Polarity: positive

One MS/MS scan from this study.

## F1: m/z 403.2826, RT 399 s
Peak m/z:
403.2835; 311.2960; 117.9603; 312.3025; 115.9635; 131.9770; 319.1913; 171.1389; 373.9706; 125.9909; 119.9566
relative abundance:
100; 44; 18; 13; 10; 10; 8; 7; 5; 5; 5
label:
precursor; C20H39O2+ loss of C3HNaO2; -; -; -; -; C17H28NaO4+ loss of C6H12; C10H19O2+; -; -; -
Annotation: C23H40NaO4+; most likely C23H40O4 as [M+Na]+. No structure assigned. A better scan would help confirm this.
Candidates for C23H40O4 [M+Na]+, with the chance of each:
- COC(=O)CC(C)CCC1C(C)(OC(C)=O)CCC2C(C)(C)CCCC21C, p=0.13
- isopersin, CCCCCC=CCC=CCCCCCCCC(=O)CC(CO)OC(C)=O, p=0.04
- CC(=O)OC(C)(C)CCCC(C)CCCCC(C)CC1CC(C)=CC(=O)O1 (in silico), p=0.03
- none of these, p=0.80
